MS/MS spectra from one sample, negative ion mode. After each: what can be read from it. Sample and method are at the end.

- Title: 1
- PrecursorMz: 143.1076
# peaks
- mz[59.0135]=1000 [C2H3O2- (loss of C6H12)]
- mz[80.5872]=20
- mz[80.9163]=30
- mz[88.3117]=23
- mz[143.1073]=437 [C8H15O2- precursor]
-> Likely formula C8H16O2 ([M-H]-, ion C8H15O2-). Confidence 0.85. RT = 1298 s Energy setting: 35.
Structure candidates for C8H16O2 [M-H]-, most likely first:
  0.27 octanoate, CCCCCCCC(=O)O
  0.06 Hexyl acetate, CCCCCCOC(C)=O
  0.67 other

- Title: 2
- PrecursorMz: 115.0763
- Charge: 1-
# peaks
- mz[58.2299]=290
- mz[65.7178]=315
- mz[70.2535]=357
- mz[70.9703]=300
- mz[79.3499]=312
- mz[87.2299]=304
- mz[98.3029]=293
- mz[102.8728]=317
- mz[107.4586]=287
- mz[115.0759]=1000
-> Ion formula probably C6H11O2-. A better scan would help confirm this. Much of the strong signal is not assigned to this ion. RT = 1299 s Energy setting: 35.

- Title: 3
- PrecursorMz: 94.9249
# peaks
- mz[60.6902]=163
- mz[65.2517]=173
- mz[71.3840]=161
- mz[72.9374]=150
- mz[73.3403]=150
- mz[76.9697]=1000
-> Likely inorganic or metal-containing ion. A better scan would help confirm this. Confidence 0.78. RT = 1299 s Energy setting: 35.

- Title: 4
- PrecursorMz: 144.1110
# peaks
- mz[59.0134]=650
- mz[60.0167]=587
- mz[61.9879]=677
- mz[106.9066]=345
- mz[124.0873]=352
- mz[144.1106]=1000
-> The ion is C8H15O2-. What was isolated is the M+1 isotope of that ion. RT = 1301 s Energy setting: 35.

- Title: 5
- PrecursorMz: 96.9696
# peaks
- mz[50.0048]=99
- mz[58.6776]=102
- mz[60.9928]=1000 [CHO3- (loss of HCl)]
- mz[63.3718]=87
- mz[75.3400]=106
- mz[80.4854]=107
- mz[90.6772]=97
- mz[93.5486]=112
-> Ion formula probably CH2ClO3-. A better scan would help confirm this. Confidence 0.88. RT = 1302 s Energy setting: 35.
Structure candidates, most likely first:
  0.20 Carbonic acid, O=C(O)O as [M+Cl]-
  0.05 chloromethanetriol, OC(O)(O)Cl as [M-H]-
  0.75 other

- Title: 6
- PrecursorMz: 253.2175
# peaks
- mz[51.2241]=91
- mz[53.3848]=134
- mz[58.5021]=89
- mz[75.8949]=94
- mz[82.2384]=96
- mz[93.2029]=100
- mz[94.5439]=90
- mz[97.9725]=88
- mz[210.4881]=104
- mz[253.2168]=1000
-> Ion formula probably C16H29O2-. A better scan would help confirm this. RT = 1302 s Energy setting: 35.

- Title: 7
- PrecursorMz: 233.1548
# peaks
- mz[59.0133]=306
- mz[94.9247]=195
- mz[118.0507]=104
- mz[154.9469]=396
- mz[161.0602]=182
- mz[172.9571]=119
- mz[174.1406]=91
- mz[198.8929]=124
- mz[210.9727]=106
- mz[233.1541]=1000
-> Ion formula probably C15H21O2-. A better scan would help confirm this. RT = 1303 s Energy setting: 35.

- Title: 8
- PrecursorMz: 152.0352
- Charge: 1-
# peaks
- mz[58.1660]=242
- mz[59.0133]=1000 [C2H3O2- (loss of C5H3NO)]
- mz[62.0069]=297
- mz[108.3234]=257
- mz[152.0346]=552 [C7H6NO3- precursor]
-> The ion is C7H6NO3-. A better scan would help confirm this. Confidence 0.96. RT = 1303 s Energy setting: 35.

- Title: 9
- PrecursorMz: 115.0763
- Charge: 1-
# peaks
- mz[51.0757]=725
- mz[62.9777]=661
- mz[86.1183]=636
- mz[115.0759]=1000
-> Ion formula probably C6H11O2-. Much of the strong signal is not assigned to this ion. RT = 1304 s Energy setting: 35.

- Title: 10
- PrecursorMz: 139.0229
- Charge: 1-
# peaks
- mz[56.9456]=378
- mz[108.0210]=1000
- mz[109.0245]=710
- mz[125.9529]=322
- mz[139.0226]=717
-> The ion is C6H4NO3-. What was isolated is the M+1 isotope of that ion. RT = 1305 s Energy setting: 35.

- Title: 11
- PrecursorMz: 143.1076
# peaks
- mz[59.0135]=1000 [C2H3O2- (loss of C6H12)]
- mz[143.1073]=362 [C8H15O2- precursor]
-> Likely formula C8H16O2 ([M-H]-, ion C8H15O2-). Confidence 0.78. RT = 1305 s Energy setting: 35.
Structure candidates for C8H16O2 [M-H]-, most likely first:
  0.25 Hexyl acetate, CCCCCCOC(C)=O
  0.75 other

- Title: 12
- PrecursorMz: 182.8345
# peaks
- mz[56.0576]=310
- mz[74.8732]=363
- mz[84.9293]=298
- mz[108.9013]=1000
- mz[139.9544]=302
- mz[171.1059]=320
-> Likely inorganic or metal-containing ion. Confidence 0.65. RT = 1307 s Energy setting: 35.

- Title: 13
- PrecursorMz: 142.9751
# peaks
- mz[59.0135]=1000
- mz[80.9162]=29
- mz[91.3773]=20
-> Ion formula probably C2H4ClO5-. This ion alone may not settle the call. Confidence 0.85. The spectrum may be mixed. RT = 1307 s Energy setting: 35.

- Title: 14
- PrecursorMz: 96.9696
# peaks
- mz[58.2430]=83
- mz[59.9711]=83
- mz[60.0042]=108
- mz[60.9928]=1000 [CHO3- (loss of HCl)]
- mz[67.3642]=80
-> Ion formula probably CH2ClO3-. A better scan would help confirm this. Confidence 0.88. RT = 1307 s Energy setting: 35.
Structure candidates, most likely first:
  0.20 Carbonic acid, O=C(O)O as [M+Cl]-
  0.05 chloromethanetriol, OC(O)(O)Cl as [M-H]-
  0.75 other

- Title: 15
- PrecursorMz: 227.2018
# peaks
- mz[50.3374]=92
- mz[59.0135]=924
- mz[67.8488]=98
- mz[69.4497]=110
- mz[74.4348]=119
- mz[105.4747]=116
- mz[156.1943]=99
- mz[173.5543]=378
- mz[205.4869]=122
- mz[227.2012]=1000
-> The ion is C14H27O2-. A better scan would help confirm this. RT = 1307 s Energy setting: 35.

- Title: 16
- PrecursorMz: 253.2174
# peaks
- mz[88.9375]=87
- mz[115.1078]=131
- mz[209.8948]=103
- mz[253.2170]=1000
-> Ion formula probably C16H29O2-. RT = 1308 s Energy setting: 35.

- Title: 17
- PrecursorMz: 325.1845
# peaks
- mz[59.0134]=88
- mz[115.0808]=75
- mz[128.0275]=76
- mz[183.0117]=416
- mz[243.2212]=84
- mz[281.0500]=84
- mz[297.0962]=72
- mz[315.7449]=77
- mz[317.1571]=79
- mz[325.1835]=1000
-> Ion formula probably C18H29O3S-. A better scan would help confirm this. RT = 1308 s Energy setting: 35.

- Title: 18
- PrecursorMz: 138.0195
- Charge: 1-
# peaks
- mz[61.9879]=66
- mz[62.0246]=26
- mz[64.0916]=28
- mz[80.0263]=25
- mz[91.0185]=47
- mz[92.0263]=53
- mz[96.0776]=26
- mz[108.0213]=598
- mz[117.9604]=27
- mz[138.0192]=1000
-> The ion is C6H4NO3-. RT = 1309 s Energy setting: 35.

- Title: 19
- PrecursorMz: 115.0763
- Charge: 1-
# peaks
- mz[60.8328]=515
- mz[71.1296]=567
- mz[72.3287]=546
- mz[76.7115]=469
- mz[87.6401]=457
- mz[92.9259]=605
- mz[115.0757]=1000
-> Ion formula probably C6H11O2-. A better scan would help confirm this. Much of the strong signal is not assigned to this ion. RT = 1309 s Energy setting: 35.

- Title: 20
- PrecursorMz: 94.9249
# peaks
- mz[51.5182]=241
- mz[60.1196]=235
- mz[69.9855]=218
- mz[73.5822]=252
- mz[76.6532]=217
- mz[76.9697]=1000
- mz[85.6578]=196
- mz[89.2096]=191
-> Likely inorganic or metal-containing ion. A better scan would help confirm this. Confidence 0.78. RT = 1309 s Energy setting: 35.

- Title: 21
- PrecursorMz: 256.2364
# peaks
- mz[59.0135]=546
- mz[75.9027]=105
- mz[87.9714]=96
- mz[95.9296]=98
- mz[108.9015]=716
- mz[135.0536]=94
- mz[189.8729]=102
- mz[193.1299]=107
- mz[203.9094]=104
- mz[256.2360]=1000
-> The ion is C16H31O2-. What was isolated is the M+1 isotope of that ion. RT = 1310 s Energy setting: 35.

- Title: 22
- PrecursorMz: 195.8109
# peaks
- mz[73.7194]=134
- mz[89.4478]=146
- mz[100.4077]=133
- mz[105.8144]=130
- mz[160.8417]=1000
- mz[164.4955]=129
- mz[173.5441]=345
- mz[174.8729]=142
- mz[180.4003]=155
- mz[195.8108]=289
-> Likely inorganic or metal-containing ion. A better scan would help confirm this. Confidence 0.78. RT = 1310 s Energy setting: 35.

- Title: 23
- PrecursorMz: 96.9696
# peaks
- mz[51.0647]=108
- mz[54.6185]=110
- mz[59.3428]=127
- mz[60.9927]=1000 [CHO3- (loss of HCl)]
- mz[86.7822]=139
- mz[93.6619]=117
-> Ion formula probably CH2ClO3-. A better scan would help confirm this. Confidence 0.77. RT = 1313 s Energy setting: 35.
Structure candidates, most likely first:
  0.20 Carbonic acid, O=C(O)O as [M+Cl]-
  0.06 chloromethanetriol, OC(O)(O)Cl as [M-H]-
  0.74 other

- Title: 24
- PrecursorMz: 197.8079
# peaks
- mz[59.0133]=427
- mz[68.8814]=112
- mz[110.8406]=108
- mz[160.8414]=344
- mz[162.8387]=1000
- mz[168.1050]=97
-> Likely inorganic or metal-containing ion. Confidence 0.80. RT = 1313 s Energy setting: 35.

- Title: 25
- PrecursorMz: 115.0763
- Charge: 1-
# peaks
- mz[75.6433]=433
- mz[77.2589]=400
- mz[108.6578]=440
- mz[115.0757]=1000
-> Ion formula probably C6H11O2-. A better scan would help confirm this. Much of the strong signal is not assigned to this ion. RT = 1314 s Energy setting: 35.

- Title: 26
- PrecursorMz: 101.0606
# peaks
- mz[50.0733]=97
- mz[59.0135]=1000 [C2H3O2- (loss of C3H6)]
- mz[68.9521]=98
- mz[92.8833]=97
- mz[101.0604]=170 [C5H9O2- precursor]
-> Ion formula probably C5H9O2-. Confidence 0.85. RT = 1314 s Energy setting: 35.

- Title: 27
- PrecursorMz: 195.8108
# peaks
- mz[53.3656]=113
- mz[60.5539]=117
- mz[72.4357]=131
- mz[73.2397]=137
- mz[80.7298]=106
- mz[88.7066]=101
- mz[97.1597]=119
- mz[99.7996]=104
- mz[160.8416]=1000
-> Likely inorganic or metal-containing ion. A better scan would help confirm this. Confidence 0.78. RT = 1315 s Energy setting: 35.

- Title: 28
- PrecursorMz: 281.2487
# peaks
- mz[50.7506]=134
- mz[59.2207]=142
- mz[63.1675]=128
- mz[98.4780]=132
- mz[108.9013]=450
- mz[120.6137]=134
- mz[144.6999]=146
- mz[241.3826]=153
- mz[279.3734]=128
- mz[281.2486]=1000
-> Ion formula probably C18H33O2-. A better scan would help confirm this. Much of the strong signal is not assigned to this ion. RT = 1315 s Energy setting: 35.

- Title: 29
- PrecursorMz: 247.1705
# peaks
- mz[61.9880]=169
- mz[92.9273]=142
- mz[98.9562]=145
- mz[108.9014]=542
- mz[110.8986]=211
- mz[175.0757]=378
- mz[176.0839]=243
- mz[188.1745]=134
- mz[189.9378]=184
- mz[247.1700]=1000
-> Ion formula probably C16H23O2-. Much of the strong signal is not assigned to this ion. RT = 1317 s Energy setting: 35.

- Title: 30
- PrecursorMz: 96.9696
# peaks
- mz[50.0085]=106
- mz[51.1095]=102
- mz[55.6654]=109
- mz[59.6566]=100
- mz[60.9928]=1000 [CHO3- (loss of HCl)]
- mz[62.2138]=122
- mz[65.5230]=106
- mz[70.1667]=105
- mz[79.0207]=127
-> Ion formula probably CH2ClO3-. A better scan would help confirm this. Confidence 0.77. RT = 1318 s Energy setting: 35.
Structure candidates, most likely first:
  0.20 Carbonic acid, O=C(O)O as [M+Cl]-
  0.06 chloromethanetriol, OC(O)(O)Cl as [M-H]-
  0.74 other

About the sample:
Source: Vibrio cholerae
Instrument: Thermo Fusion Orbitrap
Strain: N16961 background
Material: bacterial cells
Method: hilic neg
Sample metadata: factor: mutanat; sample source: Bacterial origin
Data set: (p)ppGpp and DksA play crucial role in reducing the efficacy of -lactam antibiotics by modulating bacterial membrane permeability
